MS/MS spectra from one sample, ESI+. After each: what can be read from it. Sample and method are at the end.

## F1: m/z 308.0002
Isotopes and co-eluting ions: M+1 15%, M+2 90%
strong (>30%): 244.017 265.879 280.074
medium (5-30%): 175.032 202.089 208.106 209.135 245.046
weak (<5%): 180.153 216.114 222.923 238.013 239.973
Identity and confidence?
Reads as inorganic or metal-containing ion. A better scan would help confirm this. Retention 56.4 min. CE 35.

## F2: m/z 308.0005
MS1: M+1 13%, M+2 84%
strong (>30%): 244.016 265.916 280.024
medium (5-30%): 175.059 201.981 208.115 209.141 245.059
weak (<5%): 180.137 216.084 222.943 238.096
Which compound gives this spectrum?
Reads as inorganic or metal-containing ion. A better scan would help confirm this. Retention 56.7 min. CE 35.

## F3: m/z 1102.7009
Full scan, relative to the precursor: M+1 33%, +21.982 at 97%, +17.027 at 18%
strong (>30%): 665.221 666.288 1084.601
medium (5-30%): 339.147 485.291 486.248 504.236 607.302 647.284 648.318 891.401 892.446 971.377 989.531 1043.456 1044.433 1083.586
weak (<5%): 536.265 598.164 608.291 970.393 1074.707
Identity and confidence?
[M+H]+ of C60H92N8O11; a weak lead is Aureobasidin A, CCC(C)C1NC(=O)C2CCCN2C(=O)C(Cc2ccccc2)N(C)C(=O)C(Cc2ccccc2)NC(=O)C(C(C)C)N(C)C(=O)C(C(C)CC)OC(=O)C(C(C)(C)O)N(C)C(=O)C(CC(C)C)NC(=O)C(C(C)C)N(C)C1=O or something close to it. Class: Peptidomimetics. What was isolated is the M+1 isotope of that ion. Retention 56.4 min. CE 35.

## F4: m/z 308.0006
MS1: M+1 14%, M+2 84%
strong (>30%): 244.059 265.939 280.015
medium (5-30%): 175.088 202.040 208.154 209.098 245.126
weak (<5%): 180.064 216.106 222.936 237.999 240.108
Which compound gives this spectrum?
Reads as inorganic or metal-containing ion. A better scan would help confirm this. Retention 56.6 min. CE 35.

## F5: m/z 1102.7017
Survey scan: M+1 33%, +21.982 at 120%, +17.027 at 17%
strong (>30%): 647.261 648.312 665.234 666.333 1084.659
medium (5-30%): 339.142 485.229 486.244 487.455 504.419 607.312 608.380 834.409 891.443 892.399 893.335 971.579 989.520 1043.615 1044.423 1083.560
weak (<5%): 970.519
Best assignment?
[M+H]+ of C60H92N8O11; a weak lead is Aureobasidin A, CCC(C)C1NC(=O)C2CCCN2C(=O)C(Cc2ccccc2)N(C)C(=O)C(Cc2ccccc2)NC(=O)C(C(C)C)N(C)C(=O)C(C(C)CC)OC(=O)C(C(C)(C)O)N(C)C(=O)C(CC(C)C)NC(=O)C(C(C)C)N(C)C1=O or something close to it. Class: Peptidomimetics. What was isolated is the M+1 isotope of that ion. Retention 56.5 min. CE 35.

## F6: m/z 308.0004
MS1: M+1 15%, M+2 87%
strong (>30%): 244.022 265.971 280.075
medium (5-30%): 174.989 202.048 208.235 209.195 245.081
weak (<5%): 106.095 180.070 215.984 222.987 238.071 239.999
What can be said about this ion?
Reads as inorganic or metal-containing ion. A better scan would help confirm this. Retention 56.6 min. CE 35.

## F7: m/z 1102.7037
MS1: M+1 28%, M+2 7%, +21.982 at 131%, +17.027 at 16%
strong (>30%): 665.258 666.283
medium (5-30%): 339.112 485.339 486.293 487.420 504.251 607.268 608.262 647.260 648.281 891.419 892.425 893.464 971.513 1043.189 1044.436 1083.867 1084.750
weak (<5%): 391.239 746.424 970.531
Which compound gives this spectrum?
[M+H]+ of C60H92N8O11; a weak lead is Aureobasidin A, CCC(C)C1NC(=O)C2CCCN2C(=O)C(Cc2ccccc2)N(C)C(=O)C(Cc2ccccc2)NC(=O)C(C(C)C)N(C)C(=O)C(C(C)CC)OC(=O)C(C(C)(C)O)N(C)C(=O)C(CC(C)C)NC(=O)C(C(C)C)N(C)C1=O or something close to it. What was isolated is the M+1 isotope of that ion. Retention 56.5 min. CE 35.

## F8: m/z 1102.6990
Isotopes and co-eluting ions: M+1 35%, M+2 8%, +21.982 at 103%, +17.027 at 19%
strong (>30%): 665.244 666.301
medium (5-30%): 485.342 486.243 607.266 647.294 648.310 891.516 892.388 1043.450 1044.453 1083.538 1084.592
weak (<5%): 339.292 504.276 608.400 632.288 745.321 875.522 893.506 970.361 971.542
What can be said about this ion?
[M+H]+ of C60H92N8O11; a weak lead is Aureobasidin A, CCC(C)C1NC(=O)C2CCCN2C(=O)C(Cc2ccccc2)N(C)C(=O)C(Cc2ccccc2)NC(=O)C(C(C)C)N(C)C(=O)C(C(C)CC)OC(=O)C(C(C)(C)O)N(C)C(=O)C(CC(C)C)NC(=O)C(C(C)C)N(C)C1=O or something close to it. What was isolated is the M+1 isotope of that ion. Retention 56.4 min. CE 35.

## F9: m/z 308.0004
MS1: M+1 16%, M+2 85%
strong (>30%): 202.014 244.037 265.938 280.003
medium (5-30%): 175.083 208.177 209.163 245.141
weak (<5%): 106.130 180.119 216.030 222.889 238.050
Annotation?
Reads as inorganic or metal-containing ion. A better scan would help confirm this. Retention 56.5 min. CE 35.

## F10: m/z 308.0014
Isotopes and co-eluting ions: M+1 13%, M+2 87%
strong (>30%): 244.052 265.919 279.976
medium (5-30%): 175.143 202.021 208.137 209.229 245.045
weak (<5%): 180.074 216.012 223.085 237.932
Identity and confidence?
Reads as inorganic or metal-containing ion. A better scan would help confirm this. Retention 56.6 min. CE 35.

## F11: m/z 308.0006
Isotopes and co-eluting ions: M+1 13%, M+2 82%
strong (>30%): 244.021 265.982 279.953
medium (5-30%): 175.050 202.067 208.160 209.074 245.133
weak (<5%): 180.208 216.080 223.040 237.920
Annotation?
Reads as inorganic or metal-containing ion. A better scan would help confirm this. Retention 56.7 min. CE 35.

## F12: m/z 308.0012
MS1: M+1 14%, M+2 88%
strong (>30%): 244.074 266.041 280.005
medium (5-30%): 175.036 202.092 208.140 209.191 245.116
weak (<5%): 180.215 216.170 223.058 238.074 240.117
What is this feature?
Reads as inorganic or metal-containing ion. A better scan would help confirm this. Retention 56.6 min. CE 35.

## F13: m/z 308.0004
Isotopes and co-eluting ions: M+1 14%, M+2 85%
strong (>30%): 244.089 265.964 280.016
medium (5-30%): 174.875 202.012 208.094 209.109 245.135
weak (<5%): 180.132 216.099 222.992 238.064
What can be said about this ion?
Reads as inorganic or metal-containing ion. A better scan would help confirm this. Retention 56.4 min. CE 35.

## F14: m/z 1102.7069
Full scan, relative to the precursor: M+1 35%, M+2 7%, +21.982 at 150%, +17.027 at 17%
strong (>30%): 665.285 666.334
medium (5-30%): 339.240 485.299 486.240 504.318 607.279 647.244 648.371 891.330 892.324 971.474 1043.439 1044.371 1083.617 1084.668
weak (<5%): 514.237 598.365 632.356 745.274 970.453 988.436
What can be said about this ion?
[M+H]+ of C60H92N8O11; a weak lead is Aureobasidin A, CCC(C)C1NC(=O)C2CCCN2C(=O)C(Cc2ccccc2)N(C)C(=O)C(Cc2ccccc2)NC(=O)C(C(C)C)N(C)C(=O)C(C(C)CC)OC(=O)C(C(C)(C)O)N(C)C(=O)C(CC(C)C)NC(=O)C(C(C)C)N(C)C1=O or something close to it. Class: Peptidomimetics. What was isolated is the M+1 isotope of that ion. Retention 56.5 min. CE 35.

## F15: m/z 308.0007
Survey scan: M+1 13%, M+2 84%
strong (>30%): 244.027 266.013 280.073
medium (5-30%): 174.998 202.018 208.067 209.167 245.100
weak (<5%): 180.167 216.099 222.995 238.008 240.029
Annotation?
Reads as inorganic or metal-containing ion. A better scan would help confirm this. Retention 56.5 min. CE 35.

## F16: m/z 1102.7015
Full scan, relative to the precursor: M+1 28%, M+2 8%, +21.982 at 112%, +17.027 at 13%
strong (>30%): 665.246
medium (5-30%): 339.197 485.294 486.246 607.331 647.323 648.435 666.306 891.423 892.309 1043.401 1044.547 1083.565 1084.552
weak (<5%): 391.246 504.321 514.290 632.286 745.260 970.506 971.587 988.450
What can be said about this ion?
[M+H]+ of C60H92N8O11; a weak lead is Aureobasidin A, CCC(C)C1NC(=O)C2CCCN2C(=O)C(Cc2ccccc2)N(C)C(=O)C(Cc2ccccc2)NC(=O)C(C(C)C)N(C)C(=O)C(C(C)CC)OC(=O)C(C(C)(C)O)N(C)C(=O)C(CC(C)C)NC(=O)C(C(C)C)N(C)C1=O or something close to it. Class: Peptidomimetics. What was isolated is the M+1 isotope of that ion. Retention 56.5 min. CE 35.

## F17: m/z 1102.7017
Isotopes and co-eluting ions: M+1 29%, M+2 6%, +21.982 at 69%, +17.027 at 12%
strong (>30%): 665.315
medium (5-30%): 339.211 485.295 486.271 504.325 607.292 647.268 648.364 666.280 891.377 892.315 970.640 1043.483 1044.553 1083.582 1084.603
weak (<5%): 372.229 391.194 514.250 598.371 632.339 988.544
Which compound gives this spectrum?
[M+H]+ of C60H92N8O11; a weak lead is Aureobasidin A, CCC(C)C1NC(=O)C2CCCN2C(=O)C(Cc2ccccc2)N(C)C(=O)C(Cc2ccccc2)NC(=O)C(C(C)C)N(C)C(=O)C(C(C)CC)OC(=O)C(C(C)(C)O)N(C)C(=O)C(CC(C)C)NC(=O)C(C(C)C)N(C)C1=O or something close to it. Class: Peptidomimetics. What was isolated is the M+1 isotope of that ion. Retention 56.6 min. CE 35.

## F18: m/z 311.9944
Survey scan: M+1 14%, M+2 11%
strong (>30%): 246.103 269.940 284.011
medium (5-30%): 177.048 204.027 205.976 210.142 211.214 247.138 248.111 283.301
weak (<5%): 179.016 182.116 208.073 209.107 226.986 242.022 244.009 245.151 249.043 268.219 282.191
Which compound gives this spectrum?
Reads as inorganic or metal-containing ion. A better scan would help confirm this. Retention 56.4 min. CE 35.

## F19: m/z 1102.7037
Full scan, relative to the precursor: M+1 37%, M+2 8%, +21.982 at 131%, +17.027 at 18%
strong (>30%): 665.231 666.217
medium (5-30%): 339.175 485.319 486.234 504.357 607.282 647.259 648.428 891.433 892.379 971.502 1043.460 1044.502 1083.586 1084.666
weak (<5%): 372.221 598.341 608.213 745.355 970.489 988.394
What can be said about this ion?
[M+H]+ of C60H92N8O11; a weak lead is Aureobasidin A, CCC(C)C1NC(=O)C2CCCN2C(=O)C(Cc2ccccc2)N(C)C(=O)C(Cc2ccccc2)NC(=O)C(C(C)C)N(C)C(=O)C(C(C)CC)OC(=O)C(C(C)(C)O)N(C)C(=O)C(CC(C)C)NC(=O)C(C(C)C)N(C)C1=O or something close to it. What was isolated is the M+1 isotope of that ion. Retention 56.7 min. CE 35.

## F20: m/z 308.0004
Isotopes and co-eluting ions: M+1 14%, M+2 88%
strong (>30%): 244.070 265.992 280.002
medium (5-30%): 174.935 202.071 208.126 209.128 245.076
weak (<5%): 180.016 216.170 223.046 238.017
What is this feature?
Reads as inorganic or metal-containing ion. A better scan would help confirm this. Retention 56.5 min. CE 35.

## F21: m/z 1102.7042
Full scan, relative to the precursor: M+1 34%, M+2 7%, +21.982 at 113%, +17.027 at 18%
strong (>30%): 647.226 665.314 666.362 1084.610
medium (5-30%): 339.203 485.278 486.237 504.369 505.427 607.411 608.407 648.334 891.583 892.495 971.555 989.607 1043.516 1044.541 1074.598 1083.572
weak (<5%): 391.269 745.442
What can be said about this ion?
[M+H]+ of C60H92N8O11; a weak lead is Aureobasidin A, CCC(C)C1NC(=O)C2CCCN2C(=O)C(Cc2ccccc2)N(C)C(=O)C(Cc2ccccc2)NC(=O)C(C(C)C)N(C)C(=O)C(C(C)CC)OC(=O)C(C(C)(C)O)N(C)C(=O)C(CC(C)C)NC(=O)C(C(C)C)N(C)C1=O or something close to it. Class: Peptidomimetics. What was isolated is the M+1 isotope of that ion. Retention 56.6 min. CE 35.

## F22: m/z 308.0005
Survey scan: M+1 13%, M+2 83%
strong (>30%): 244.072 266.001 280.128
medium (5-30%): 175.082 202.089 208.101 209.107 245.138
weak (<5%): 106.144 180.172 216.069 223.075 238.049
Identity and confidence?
Reads as inorganic or metal-containing ion. A better scan would help confirm this. Retention 56.4 min. CE 35.

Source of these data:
Study organism: Brassica oleracea var. capitata
MS platform: LTQ-FT (Thermo Fisher Scientific)
Sample metadata: cultivar: Kanpachi; organism: Brassica oleracea var. capitata; tissue: leaf
Title: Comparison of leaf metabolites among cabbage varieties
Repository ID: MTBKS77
